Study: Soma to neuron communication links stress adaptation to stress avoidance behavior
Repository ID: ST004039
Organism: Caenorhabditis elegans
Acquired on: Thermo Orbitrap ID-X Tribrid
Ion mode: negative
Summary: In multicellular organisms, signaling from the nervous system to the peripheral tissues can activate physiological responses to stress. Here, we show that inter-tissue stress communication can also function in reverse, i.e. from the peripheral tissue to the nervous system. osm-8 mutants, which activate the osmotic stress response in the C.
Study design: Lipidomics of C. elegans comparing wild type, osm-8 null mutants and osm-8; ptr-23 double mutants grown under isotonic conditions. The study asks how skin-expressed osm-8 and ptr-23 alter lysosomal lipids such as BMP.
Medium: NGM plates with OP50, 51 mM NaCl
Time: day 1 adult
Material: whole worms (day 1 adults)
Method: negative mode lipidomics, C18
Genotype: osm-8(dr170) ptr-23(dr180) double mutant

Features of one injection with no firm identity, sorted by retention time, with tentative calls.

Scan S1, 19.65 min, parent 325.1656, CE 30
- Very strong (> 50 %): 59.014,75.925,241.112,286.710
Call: Ion formula probably C17H25O6-. This scan alone may not settle the call. The spectrum may be mixed.

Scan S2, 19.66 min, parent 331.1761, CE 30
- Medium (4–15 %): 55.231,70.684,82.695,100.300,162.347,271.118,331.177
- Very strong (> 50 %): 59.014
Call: The ion is C16H27O7-. This scan alone may not settle the call. (p = 0.96) The spectrum may be mixed.
Peak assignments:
  59.014: C2H3O2-
  271.118: C13H19O6- loss of C3H8O
  331.177: C16H27O7- (precursor)

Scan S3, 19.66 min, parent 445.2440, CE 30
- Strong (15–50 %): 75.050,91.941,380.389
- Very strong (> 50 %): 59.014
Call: Ion formula probably C22H37O9-. This scan alone may not settle the call. (p = 0.89) The spectrum may be mixed.
Peak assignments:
  59.014: C2H3O2-

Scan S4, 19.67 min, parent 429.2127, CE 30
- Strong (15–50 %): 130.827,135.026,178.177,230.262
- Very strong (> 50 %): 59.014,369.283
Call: Ion formula probably C21H33O9-. Another ion of the same compound would help confirm this. Some main peaks are unassigned, so the spectrum may be mixed. The spectrum may be mixed.

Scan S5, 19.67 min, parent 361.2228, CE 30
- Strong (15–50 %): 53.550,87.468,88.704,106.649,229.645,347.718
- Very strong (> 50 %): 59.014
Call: The ion is C18H33O7-. This scan alone may not settle the call. (p = 0.97) The spectrum may be mixed.
Peak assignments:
  59.014: C2H3O2-

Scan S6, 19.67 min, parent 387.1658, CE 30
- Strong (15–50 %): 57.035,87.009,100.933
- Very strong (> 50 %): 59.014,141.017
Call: Ion formula probably C18H27O9-. This scan alone may not settle the call. Some main peaks are unassigned, so the spectrum may be mixed. The spectrum may be mixed.

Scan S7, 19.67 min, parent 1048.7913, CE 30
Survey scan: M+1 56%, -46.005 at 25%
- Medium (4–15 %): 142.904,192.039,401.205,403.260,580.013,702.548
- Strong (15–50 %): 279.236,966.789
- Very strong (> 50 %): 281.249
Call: Ion formula probably C59H112NNaO10P-. Likely class: Glycerophospholipids. Another ion of the same compound would help confirm this. (p = 0.74).
Peak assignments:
  281.249: C18H33O2-
  403.260: C19H41NaO5P-

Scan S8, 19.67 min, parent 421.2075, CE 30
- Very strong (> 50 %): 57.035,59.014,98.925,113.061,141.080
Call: Ion formula probably C19H33O10-. (p = 0.64) The spectrum may be mixed.
Peak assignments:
  57.035: C3H5O-
  59.014: C2H3O2-
  113.061: C6H9O2-

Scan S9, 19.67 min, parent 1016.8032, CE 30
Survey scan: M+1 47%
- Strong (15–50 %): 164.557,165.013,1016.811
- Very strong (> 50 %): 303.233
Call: Tentatively CCCCCC=CCC=CCCCCCCCC(=O)OC(COCCCCCCCCCCCCCCCCCCCC)COP(=O)(O)OCCNC(=O)CCCCCCCCCCCCCCC or a related isomer (C59H114NO8P, [M+Na-2H]-). Another ion of the same compound would help confirm this. (p = 0.51).
Peak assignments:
  303.233: C20H31O2-
  1016.811: C59H112NNaO8P- (precursor)

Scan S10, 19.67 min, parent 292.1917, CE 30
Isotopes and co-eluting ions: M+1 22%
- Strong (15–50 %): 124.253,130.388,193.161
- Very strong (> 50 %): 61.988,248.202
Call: The ion is C17H26NO3-. Another ion of the same compound would help confirm this. (p = 0.92).
Peak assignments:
  248.202: C16H26NO- loss of CO2

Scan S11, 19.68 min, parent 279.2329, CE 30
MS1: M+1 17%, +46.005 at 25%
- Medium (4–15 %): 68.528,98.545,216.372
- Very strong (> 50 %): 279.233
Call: Ion formula probably C18H31O2-. May be an in-source fragment.

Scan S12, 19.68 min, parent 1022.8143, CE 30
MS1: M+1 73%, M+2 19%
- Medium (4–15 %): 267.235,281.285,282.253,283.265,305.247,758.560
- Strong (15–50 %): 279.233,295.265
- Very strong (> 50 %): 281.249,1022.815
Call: Tentatively CCCCCCCCC=CCCCCCCCC(=O)OCC(COP(=O)(O)OCCNC(=O)CCCCCCCCCCCCCCCCCC)OC(=O)CCCCCCCC=CCCCCCCCC or a related isomer (C60H114NO9P, [M-H]-). Likely class: Glycerophospholipids. (p = 0.52).
Peak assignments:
  279.233: C18H31O2-
  281.249: C18H33O2-
  281.285: C19H37O-
  283.265: C18H35O2-
  295.265: C19H35O2-
  1022.815: C60H113NO9P- (precursor)
Chance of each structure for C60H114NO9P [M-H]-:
  CCCCCCCCC=CCCCCCCCC(=O)NCCOP(=O)(O)OCC(COC(=O)CCCCCCCC=CCCCCCCCC)OC(=O)CCCCCCCCCCCCCCCCCC (13%)
  CCCCCCCCC=CCCCCCCCC(=O)OCC(COP(=O)(O)OCCNC(=O)CCCCCCCCCCCCCCCCCC)OC(=O)CCCCCCCC=CCCCCCCCC (6%)
  CCCCCCCCC=CCCCCCCCC(=O)OC(COC(=O)CCCCCCCC=CCCCCCCCCC)COP(=O)(O)OCCNC(=O)CCCCCCCCCCCCCCCCC (in silico) (5%)
  CCCCCCCCC=CCCCCCCCCCC(=O)OCC(COP(=O)(O)OCCNC(=O)CCCCCCCC=CCCCCCCCC)OC(=O)CCCCCCCCCCCCCCCC (3%)
  other (73%)

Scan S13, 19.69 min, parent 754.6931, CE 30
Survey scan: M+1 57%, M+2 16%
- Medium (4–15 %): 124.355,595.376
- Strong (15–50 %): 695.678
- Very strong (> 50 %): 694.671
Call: Likely the lipid Cer 44:0;O3 (C44H89NO4, [M+CH3COO]-). (p = 0.72).
Peak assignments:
  694.671: C44H88NO4- loss of C2H4O2

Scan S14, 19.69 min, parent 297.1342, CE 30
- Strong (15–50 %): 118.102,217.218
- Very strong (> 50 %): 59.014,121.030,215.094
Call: Ion formula probably C15H21O6-. (p = 0.72) The spectrum may be mixed.
Peak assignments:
  59.014: C2H3O2-
  121.030: C7H5O2-

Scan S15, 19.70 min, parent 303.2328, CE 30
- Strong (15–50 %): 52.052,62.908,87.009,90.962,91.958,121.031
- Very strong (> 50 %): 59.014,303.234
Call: Ion formula probably C20H31O2-. The spectrum may be mixed.

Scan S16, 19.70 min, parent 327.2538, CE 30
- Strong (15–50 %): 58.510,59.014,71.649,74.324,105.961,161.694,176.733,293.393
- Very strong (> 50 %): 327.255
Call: The ion is C19H35O4-. This scan alone may not settle the call. Some main peaks are unassigned, so the spectrum may be mixed. The spectrum may be mixed.

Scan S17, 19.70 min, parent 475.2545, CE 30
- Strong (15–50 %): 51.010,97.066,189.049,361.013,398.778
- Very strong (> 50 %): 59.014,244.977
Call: Ion formula probably C23H39O10-. Another ion of the same compound would help confirm this. Some main peaks are unassigned, so the spectrum may be mixed. The spectrum may be mixed.

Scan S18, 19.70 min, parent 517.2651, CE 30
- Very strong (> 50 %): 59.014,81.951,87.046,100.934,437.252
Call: Ion formula probably C25H41O11-. The spectrum may be mixed.

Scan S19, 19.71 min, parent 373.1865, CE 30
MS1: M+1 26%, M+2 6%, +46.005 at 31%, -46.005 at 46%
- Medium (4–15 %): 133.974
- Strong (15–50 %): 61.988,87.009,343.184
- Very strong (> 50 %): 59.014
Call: Ion formula probably C18H29O8-. (p = 0.88).
Peak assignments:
  59.014: C2H3O2-
  87.009: C3H3O3-

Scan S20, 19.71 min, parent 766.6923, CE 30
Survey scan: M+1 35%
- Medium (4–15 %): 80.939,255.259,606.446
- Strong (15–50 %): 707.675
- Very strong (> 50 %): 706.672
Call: Likely the lipid Cer 45:1;O3 (C45H89NO4, [M+CH3COO]-). (p = 0.71).
Peak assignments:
  706.672: C45H88NO4- loss of C2H4O2

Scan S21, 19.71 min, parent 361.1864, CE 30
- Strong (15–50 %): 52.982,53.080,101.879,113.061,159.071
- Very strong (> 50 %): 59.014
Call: Ion formula probably C17H29O8-. (p = 0.77) The spectrum may be mixed.
Peak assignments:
  59.014: C2H3O2-
  113.061: C6H9O2-

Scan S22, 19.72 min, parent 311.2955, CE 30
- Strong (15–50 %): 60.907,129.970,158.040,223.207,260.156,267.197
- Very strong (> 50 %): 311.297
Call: Ion formula probably C20H39O2-. The spectrum may be mixed.
